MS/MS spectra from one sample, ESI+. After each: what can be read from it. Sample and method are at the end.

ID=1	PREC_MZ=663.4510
  439.2023,5 [C26H32O4P+]
  495.2650,73 [C30H40O4P+]
  551.3275,100 [C34H48O4P+]
  607.3898,48 [C38H56O4P+ (C4H8 lost)]
  663.4511,8 [precursor]
//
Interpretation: [M+H]+ of C42H63O4P, probably Tris(2,4-di-tert-butylphenyl)phosphate, CC(C)(C)c1ccc(OP(=O)(Oc2ccc(C(C)(C)C)cc2C(C)(C)C)Oc2ccc(C(C)(C)C)cc2C(C)(C)C)c(C(C)(C)C)c1. Class: Organic phosphoric acids and derivatives. Elutes at 78.7 min.
Candidates for C42H63O4P [M+H]+, with the chance of each: Tris(2,4-di-tert-butylphenyl)phosphate, CC(C)(C)c1ccc(OP(=O)(Oc2ccc(C(C)(C)C)cc2C(C)(C)C)Oc2ccc(C(C)(C)C)cc2C(C)(C)C)c(C(C)(C)C)c1 (80%); tris(3,5-ditert-butylphenyl) phosphate, CC(C)(C)c1cc(OP(=O)(Oc2cc(C(C)(C)C)cc(C(C)(C)C)c2)Oc2cc(C(C)(C)C)cc(C(C)(C)C)c2)cc(C(C)(C)C)c1 (4%); something else (16%)

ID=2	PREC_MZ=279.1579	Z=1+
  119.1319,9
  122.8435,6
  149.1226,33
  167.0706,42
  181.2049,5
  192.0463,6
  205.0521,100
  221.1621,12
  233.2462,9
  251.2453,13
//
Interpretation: Composition C16H23O4+; not identified further. A better scan would help confirm this. Much of the strong signal is not assigned to this ion. Elutes at 78.9 min.

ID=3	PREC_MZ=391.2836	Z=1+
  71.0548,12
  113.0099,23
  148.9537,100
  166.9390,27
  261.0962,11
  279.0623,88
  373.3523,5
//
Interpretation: Best ion formula, uncertain: C24H39O4+. A better scan would help confirm this. Much of the strong signal is not assigned to this ion. Elutes at 79.0 min.

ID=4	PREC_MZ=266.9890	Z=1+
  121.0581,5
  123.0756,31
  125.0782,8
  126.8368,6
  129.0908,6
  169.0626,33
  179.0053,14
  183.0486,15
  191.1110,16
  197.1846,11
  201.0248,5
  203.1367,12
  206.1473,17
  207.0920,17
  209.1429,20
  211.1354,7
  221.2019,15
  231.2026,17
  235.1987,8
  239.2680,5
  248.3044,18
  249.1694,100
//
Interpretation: Likely inorganic or metal-containing ion. A better scan would help confirm this. Elutes at 79.2 min.

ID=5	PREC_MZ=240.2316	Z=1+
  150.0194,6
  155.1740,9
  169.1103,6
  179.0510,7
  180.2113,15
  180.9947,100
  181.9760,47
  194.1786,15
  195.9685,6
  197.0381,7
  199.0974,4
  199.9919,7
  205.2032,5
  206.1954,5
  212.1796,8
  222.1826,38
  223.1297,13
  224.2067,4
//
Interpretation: Best ion formula, uncertain: C15H30NO+. Much of the strong signal is not assigned to this ion. Elutes at 79.2 min.

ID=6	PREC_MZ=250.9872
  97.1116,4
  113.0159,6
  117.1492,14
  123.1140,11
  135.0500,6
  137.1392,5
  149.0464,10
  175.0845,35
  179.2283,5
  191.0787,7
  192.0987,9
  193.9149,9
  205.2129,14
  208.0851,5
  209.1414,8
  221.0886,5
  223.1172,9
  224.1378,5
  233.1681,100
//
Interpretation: Likely inorganic or metal-containing ion. A better scan would help confirm this. Elutes at 79.3 min.

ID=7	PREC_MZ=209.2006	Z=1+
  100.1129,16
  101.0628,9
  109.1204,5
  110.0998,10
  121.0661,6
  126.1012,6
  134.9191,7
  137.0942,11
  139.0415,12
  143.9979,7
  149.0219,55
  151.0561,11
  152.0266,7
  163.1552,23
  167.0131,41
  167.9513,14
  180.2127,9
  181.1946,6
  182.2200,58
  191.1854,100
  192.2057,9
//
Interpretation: Composition C13H25N2+; not identified further. A better scan would help confirm this. Much of the strong signal is not assigned to this ion. Elutes at 79.5 min.

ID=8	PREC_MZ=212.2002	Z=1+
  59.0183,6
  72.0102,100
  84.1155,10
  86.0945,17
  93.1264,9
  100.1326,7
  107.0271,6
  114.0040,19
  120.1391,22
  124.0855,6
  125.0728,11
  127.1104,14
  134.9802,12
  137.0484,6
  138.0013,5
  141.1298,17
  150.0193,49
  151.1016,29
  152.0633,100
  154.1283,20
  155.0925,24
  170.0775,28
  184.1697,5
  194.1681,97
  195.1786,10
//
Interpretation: Best ion formula, uncertain: C13H26NO+. Much of the strong signal is not assigned to this ion. Elutes at 79.5 min.

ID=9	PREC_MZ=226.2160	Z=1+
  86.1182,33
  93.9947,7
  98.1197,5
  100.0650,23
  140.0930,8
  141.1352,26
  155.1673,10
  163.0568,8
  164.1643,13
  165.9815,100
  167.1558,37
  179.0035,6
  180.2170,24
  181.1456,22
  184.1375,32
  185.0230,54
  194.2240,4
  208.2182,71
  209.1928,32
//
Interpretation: Best ion formula, uncertain: C14H28NO+. Much of the strong signal is not assigned to this ion. Elutes at 79.6 min.

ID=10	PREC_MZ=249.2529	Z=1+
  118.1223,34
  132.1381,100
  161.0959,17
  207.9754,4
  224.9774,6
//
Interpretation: By mass alone: 132.1381 C7H18NO+, 118.1223 C6H16NO+. No formula scored well. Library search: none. Elutes at 79.6 min.

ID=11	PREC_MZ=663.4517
  439.2016,5 [C26H32O4P+]
  495.2649,73 [C30H40O4P+]
  551.3273,100 [C34H48O4P+]
  607.3898,51 [C38H56O4P+ (C4H8 lost)]
  663.4539,9 [precursor]
//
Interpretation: [M+H]+ of C42H63O4P, probably Tris(2,4-di-tert-butylphenyl)phosphate, CC(C)(C)c1ccc(OP(=O)(Oc2ccc(C(C)(C)C)cc2C(C)(C)C)Oc2ccc(C(C)(C)C)cc2C(C)(C)C)c(C(C)(C)C)c1. Elutes at 79.8 min.
Candidates for C42H63O4P [M+H]+, with the chance of each: Tris(2,4-di-tert-butylphenyl)phosphate, CC(C)(C)c1ccc(OP(=O)(Oc2ccc(C(C)(C)C)cc2C(C)(C)C)Oc2ccc(C(C)(C)C)cc2C(C)(C)C)c(C(C)(C)C)c1 (80%); tris(3,5-ditert-butylphenyl) phosphate, CC(C)(C)c1cc(OP(=O)(Oc2cc(C(C)(C)C)cc(C(C)(C)C)c2)Oc2cc(C(C)(C)C)cc(C(C)(C)C)c2)cc(C(C)(C)C)c1 (4%); something else (16%)

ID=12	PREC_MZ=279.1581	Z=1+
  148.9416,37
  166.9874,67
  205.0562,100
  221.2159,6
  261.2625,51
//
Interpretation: Composition C16H23O4+; not identified further. A better scan would help confirm this. Much of the strong signal is not assigned to this ion. Elutes at 80.0 min.

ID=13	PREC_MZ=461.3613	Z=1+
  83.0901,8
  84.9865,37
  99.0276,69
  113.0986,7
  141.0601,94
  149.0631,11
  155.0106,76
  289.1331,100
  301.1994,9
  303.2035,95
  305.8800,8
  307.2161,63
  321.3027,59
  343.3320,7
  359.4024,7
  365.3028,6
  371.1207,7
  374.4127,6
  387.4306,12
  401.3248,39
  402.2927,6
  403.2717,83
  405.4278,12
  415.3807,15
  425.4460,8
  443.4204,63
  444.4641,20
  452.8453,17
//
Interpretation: Best ion formula, uncertain: C29H49O4+. A better scan would help confirm this. Much of the strong signal is not assigned to this ion. Elutes at 80.1 min.

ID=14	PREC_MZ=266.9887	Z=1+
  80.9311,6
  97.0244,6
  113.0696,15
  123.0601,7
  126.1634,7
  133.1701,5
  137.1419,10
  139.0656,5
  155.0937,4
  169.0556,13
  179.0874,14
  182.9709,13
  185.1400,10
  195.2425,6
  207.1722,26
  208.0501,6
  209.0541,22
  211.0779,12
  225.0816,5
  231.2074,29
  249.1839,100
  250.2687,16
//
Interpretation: Likely inorganic or metal-containing ion. A better scan would help confirm this. Elutes at 80.2 min.

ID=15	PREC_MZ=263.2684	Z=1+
  132.1381,100 [C7H18NO+]
  138.0002,6
  162.9958,4
  179.0264,6
  205.0060,18
  220.9750,8
  222.9763,28
//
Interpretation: Best ion formula, uncertain: C14H35N2O2+. Elutes at 80.2 min.

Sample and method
Source: Papio anubis
Acquired on: LTQ Orbitrap Velos (Thermo Scientific)
This injection: material: fetal cardiac tissue
Project: MetaboLights MTBLS426 - GNPS Sexual dimorphism in the fetal cardiac response to maternal nutrient restriction.
